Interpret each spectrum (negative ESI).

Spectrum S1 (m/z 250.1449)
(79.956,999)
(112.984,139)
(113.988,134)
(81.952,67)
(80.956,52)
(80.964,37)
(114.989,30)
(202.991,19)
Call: Reads as inorganic or metal-containing ion. The spectrum may be mixed. It comes off at 8.1 min. Collision energy 40.

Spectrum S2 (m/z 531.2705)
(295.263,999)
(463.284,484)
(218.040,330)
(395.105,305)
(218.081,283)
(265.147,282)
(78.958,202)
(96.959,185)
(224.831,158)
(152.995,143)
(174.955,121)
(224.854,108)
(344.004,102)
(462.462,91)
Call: Ion formula probably C24H45NaO9P-. Another ion of the same compound would help confirm this. The spectrum may be mixed. It comes off at 8.1 min. Collision energy 40.

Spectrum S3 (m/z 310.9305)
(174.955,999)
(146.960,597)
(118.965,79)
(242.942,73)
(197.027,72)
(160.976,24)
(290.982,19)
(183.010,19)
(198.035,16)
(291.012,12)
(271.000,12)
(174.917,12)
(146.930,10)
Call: Reads as inorganic or metal-containing ion. It comes off at 8.1 min. Collision energy 40.

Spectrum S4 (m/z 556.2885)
(227.201,999) = C14H27O2-
(556.288,411) = precursor
(152.995,305) = C3H6O5P-
(424.246,209) = C19H39NO7P-
(78.958,171) = O3P-
(196.037,105) = C5H11NO5P-
(268.060,78) = C15H10NO4-
(122.000,50) = C2H5NO3P-
(140.010,24)
(228.204,23)
(227.228,19)
(376.323,16)
(58.992,15)
(214.047,15)
Call: Tentatively the lipid LPS 16:0 (C22H44NO9P, [M+CH3COO]-). Another ion of the same compound would help confirm this. It comes off at 8.1 min. Collision energy 40.

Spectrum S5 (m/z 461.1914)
(225.185,999) = C14H25O2-
(393.204,400) = C18H34O7P-
(220.041,115)
(461.191,35) = precursor
(78.958,33)
(225.211,33)
(225.160,32)
(226.188,22)
(375.005,22)
(97.022,22)
(67.890,19)
Call: Likely formula C18H35O7P ([M-H+HCOONa]-, ion C19H35NaO9P-). Another ion of the same compound would help confirm this. It comes off at 8.1 min. Collision energy 40.

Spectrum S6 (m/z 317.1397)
(112.984,999) = C2H2NaO4-
(249.153,194) = C12H25O3S-
(180.972,93)
(79.956,65)
(248.959,28)
(113.988,18)
(250.156,12)
(112.960,12)
(220.837,11)
Call: Tentatively 1-dodecanesulfonic acid, CCCCCCCCCCCCS(=O)(=O)O or a related isomer (C12H26O3S, [M-H+HCOONa]-). Likely class: Organic sulfonic acids and derivatives. Another ion of the same compound would help confirm this. The spectrum may be mixed. It comes off at 8.1 min. Collision energy 40.

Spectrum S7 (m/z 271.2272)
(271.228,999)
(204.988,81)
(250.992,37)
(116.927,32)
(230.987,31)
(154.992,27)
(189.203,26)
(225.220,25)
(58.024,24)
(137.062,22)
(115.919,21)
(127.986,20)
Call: Ion formula probably C16H31O3-. It comes off at 8.1 min. Collision energy 40.

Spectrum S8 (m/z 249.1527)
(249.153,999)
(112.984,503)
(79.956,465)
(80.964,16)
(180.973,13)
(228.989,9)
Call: The ion is C12H25O3S-. The spectrum may be mixed. It comes off at 8.1 min. Collision energy 40.

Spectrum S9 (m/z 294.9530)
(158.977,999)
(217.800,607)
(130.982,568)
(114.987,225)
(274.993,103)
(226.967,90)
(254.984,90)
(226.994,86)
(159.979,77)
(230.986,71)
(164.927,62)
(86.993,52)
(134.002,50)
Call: Reads as inorganic or metal-containing ion. It comes off at 8.1 min. Collision energy 40.

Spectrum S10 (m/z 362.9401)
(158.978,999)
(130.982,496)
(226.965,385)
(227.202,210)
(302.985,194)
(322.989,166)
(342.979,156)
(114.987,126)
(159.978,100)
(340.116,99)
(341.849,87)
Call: Reads as inorganic or metal-containing ion. It comes off at 8.1 min. Collision energy 40.

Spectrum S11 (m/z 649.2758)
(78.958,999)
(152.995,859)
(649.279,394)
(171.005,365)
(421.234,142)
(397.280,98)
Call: Tentative formulas, best first: C33H46O11P-, score 0.24. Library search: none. It comes off at 8.1 min. Collision energy 40.

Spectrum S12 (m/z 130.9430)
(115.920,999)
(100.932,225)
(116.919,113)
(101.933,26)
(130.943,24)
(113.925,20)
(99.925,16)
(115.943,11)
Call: Reads as inorganic or metal-containing ion. It comes off at 8.1 min. Collision energy 40.

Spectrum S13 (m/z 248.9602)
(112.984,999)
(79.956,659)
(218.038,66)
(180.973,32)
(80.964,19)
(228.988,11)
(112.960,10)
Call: Reads as inorganic or metal-containing ion. It comes off at 8.1 min. Collision energy 40.

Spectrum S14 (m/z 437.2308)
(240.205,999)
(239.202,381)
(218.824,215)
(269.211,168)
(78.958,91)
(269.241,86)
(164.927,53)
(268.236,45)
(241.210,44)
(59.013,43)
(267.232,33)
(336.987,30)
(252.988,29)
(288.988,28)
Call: Ion formula probably C20H38O8P-. This scan alone may not settle the call. Some main peaks are unassigned, so the spectrum may be mixed. The spectrum may be mixed. It comes off at 8.1 min. Collision energy 40.

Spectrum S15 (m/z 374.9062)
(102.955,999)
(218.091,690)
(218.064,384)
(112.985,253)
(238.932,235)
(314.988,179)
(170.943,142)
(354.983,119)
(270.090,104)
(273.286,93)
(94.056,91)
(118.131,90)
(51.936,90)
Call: Reads as salt cluster ion (C5H5O10ClNa5-). This scan alone may not settle the call. It comes off at 8.2 min. Collision energy 40.

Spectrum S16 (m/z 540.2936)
(227.201,999) = C14H27O2-
(540.295,353) = precursor
(424.247,148) = C19H39NO7P-
(152.995,109) = C3H6O5P-
(78.958,100) = O3P-
(228.204,52)
(218.255,36)
(253.216,34)
(267.235,25)
(215.819,25)
(448.408,23)
(196.035,21)
(240.124,19)
Call: Likely formula C24H48NO10P ([M-H]-, ion C24H47NO10P-). Likely class: Glycerophospholipids. It comes off at 8.2 min. Collision energy 40.

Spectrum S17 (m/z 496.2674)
(152.995,999) = C3H6O5P-
(227.201,644) = C14H27O2-
(496.268,582) = precursor
(78.958,244) = O3P-
(59.013,223) = C2H3O2-
(268.060,162)
(269.213,150) = C19H27N-•
(151.077,44)
(377.258,44)
(100.124,41)
Call: Ion formula probably C22H43NO9P-. Likely class: Glycerophospholipids. It comes off at 8.2 min. Collision energy 40.

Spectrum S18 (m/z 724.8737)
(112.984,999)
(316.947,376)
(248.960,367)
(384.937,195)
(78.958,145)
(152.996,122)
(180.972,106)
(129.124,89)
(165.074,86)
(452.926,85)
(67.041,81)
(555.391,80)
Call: Reads as salt cluster ion (C11H7O18F6Na8-). It comes off at 8.2 min. Collision energy 40.

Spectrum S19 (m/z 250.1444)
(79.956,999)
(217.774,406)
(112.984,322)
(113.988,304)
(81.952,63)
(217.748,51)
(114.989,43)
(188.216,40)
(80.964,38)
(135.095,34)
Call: Reads as inorganic or metal-containing ion. The spectrum may be mixed. It comes off at 8.2 min. Collision energy 40.

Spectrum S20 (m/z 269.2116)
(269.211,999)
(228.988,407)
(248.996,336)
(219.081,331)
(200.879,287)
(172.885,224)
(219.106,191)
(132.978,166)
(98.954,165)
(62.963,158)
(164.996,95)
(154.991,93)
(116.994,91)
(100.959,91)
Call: Ion formula probably C16H29O3-. May be an in-source fragment. Some main peaks are unassigned, so the spectrum may be mixed. The spectrum may be mixed. It comes off at 8.2 min. Collision energy 40.

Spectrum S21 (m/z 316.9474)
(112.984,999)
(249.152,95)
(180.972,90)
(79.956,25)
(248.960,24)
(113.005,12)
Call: Reads as salt cluster ion (C5HO6F6Na2-). It comes off at 8.2 min. Collision energy 40.

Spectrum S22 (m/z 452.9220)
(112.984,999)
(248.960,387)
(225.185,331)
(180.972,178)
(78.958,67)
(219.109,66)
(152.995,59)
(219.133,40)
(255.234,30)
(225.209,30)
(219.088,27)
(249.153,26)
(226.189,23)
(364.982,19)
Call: Reads as salt cluster ion (C7H7O14Na6-). It comes off at 8.2 min. Collision energy 40.

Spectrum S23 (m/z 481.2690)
(227.201,999) = C14H27O2-
(481.265,234) = precursor
(424.247,203) = C19H39NO7P-
(253.217,86) = C16H29O2-
(152.994,58)
(78.958,51) = O3P-
(82.877,28)
Call: Likely formula C21H43N2O8P ([M-H]-, ion C21H42N2O8P-). It comes off at 8.2 min. Collision energy 40.
Possible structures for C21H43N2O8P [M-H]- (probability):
CCCCCCCCCCCCCC(=O)OCC(COP(=O)(O)OCCN)OC(=O)NC (in silico) (0.13)
CCCCCCCCCCCCCC(=O)OCC(COP(=O)(O)OCCN)OC(=O)CN (in silico) (0.07)
not listed (0.80)

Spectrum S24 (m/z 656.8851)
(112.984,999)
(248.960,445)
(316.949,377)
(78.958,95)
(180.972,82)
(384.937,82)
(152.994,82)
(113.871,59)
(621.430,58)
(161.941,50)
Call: Reads as inorganic or metal-containing ion. It comes off at 8.2 min. Collision energy 40.

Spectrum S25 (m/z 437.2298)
(240.205,999)
(269.211,819) = C16H29O3-
(239.201,459) = C15H27O2-
(59.013,447) = C2H3O2-
(217.899,291)
(217.926,224)
(78.958,191) = O3P-
(269.238,117)
(267.234,115)
(185.021,110) = C4H10O6P-
(110.984,74) = CH4O4P-
(227.202,66) = C14H27O2-
(272.997,66)
(270.215,63)
Call: Likely formula C20H39O8P ([M-H]-, ion C20H38O8P-). Likely class: Glycerophospholipids. The spectrum may be mixed. It comes off at 8.2 min. Collision energy 40.

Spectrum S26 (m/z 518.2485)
(152.995,999)
(78.958,904) = O3P-
(518.250,337) = precursor
(220.126,174)
(290.040,149) = C8H14NNaO7P-
(192.987,136) = C3H7NaO6P-
(220.154,122) = C10H22NO4-
(500.236,119) = C22H40NNaO8P-
(227.201,112) = C14H27O2-
(196.037,95)
(225.183,77)
(96.968,72) = H2O4P-
(403.190,68)
(134.046,66) = C4H8NO4-
Call: Tentatively the lipid LPS 16:0 (C22H44NO9P, [M+Na-2H]-). Another ion of the same compound would help confirm this. It comes off at 8.2 min. Collision energy 40.

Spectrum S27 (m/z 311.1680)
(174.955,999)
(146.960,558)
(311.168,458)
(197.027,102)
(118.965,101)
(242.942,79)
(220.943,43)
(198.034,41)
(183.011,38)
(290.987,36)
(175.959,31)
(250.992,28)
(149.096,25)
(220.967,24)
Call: Ion formula probably C17H27O3S-. Some main peaks are unassigned, so the spectrum may be mixed. The spectrum may be mixed. It comes off at 8.2 min. Collision energy 40.

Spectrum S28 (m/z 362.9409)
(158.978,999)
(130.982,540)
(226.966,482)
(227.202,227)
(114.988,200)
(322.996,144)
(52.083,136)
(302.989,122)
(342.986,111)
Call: Reads as inorganic or metal-containing ion. The spectrum may be mixed. It comes off at 8.2 min. Collision energy 40.

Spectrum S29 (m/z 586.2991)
(227.201,999) = C14H27O2-
(586.300,362) = precursor
(424.246,344) = C19H39NO7P-
(152.995,260) = C3H6O5P-
(78.958,174) = O3P-
(196.037,92) = C5H11NO5P-
(122.000,51) = C2H5NO3P-
(268.059,48)
(140.010,32)
(228.204,22)
(518.253,22)
(214.047,22)
(227.228,21)
(96.968,13)
Call: Ion formula probably C25H49NO12P-. Likely class: Glycerophospholipids. It comes off at 8.2 min. Collision energy 40.

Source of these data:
Organism or sample type: Edwardsiella tarda
Instrument: Agilent 6470A
Material: Bacterial cells
Treatment: control (no arginine)
Strain: ATCC 15947
Time: 5 h
Medium: M9 minimal medium
This injection: sample source: Wild-type
Data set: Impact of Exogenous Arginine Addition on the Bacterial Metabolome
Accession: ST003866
